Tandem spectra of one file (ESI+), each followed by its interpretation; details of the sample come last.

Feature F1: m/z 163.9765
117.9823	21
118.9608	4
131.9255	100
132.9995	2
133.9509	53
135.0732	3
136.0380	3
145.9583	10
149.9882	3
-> Likely inorganic or metal-containing ion. A better scan would help confirm this. Retention 457 s.

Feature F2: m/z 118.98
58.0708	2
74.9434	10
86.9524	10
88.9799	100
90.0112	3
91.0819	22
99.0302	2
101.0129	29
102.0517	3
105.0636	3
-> Likely inorganic or metal-containing ion. A better scan would help confirm this. Retention 455 s.

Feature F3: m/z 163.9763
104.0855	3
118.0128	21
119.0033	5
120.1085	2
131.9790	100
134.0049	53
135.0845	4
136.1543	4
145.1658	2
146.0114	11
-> Likely nickel adduct ion: NiC7H6O+. A better scan would help confirm this. Retention 452 s.

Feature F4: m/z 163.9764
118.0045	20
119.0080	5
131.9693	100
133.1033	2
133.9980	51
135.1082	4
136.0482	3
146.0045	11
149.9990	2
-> Likely inorganic or metal-containing ion. A better scan would help confirm this. Retention 454 s.

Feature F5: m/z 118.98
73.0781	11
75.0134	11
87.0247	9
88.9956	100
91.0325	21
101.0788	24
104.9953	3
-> Likely inorganic or metal-containing ion. A better scan would help confirm this. Retention 458 s.

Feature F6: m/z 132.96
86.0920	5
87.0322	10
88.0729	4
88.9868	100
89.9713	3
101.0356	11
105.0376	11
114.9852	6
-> Likely inorganic or metal-containing ion. A better scan would help confirm this. Retention 459 s.

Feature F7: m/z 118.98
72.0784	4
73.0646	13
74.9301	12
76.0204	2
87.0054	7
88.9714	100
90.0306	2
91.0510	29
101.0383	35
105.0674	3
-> Likely inorganic or metal-containing ion. A better scan would help confirm this. Retention 454 s.

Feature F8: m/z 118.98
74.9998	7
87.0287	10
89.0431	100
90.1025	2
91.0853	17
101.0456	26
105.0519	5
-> Likely inorganic or metal-containing ion. A better scan would help confirm this. Retention 459 s.

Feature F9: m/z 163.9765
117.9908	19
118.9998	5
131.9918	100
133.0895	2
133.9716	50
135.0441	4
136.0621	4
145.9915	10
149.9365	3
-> Likely inorganic or metal-containing ion. A better scan would help confirm this. Retention 456 s.

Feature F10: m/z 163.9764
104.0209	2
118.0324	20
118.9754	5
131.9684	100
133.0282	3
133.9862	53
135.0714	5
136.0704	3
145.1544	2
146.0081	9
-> Likely inorganic or metal-containing ion. A better scan would help confirm this. Retention 459 s.

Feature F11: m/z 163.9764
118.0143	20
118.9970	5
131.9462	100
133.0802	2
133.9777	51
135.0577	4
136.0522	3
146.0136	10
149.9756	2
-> Likely inorganic or metal-containing ion. A better scan would help confirm this. Retention 455 s.

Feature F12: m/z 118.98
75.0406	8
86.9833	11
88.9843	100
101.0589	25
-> Likely inorganic or metal-containing ion. A better scan would help confirm this. Retention 456 s.

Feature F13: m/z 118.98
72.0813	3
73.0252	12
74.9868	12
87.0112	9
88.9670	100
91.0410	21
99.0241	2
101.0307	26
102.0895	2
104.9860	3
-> Likely inorganic or metal-containing ion. A better scan would help confirm this. Retention 457 s.

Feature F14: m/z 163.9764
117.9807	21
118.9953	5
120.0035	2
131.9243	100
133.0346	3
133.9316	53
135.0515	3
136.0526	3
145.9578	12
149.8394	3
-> Likely inorganic or metal-containing ion. A better scan would help confirm this. Retention 451 s.

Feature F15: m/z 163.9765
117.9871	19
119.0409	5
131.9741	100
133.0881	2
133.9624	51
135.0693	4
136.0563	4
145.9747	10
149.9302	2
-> Likely inorganic or metal-containing ion. A better scan would help confirm this. Retention 453 s.

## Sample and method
Mass spectrometer: LTQ Orbitrap Velos (Thermo Scientific)
Run type: pooled QC
Dataset: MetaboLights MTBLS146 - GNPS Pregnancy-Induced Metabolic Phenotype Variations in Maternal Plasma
Tags: Homo sapiens
Repository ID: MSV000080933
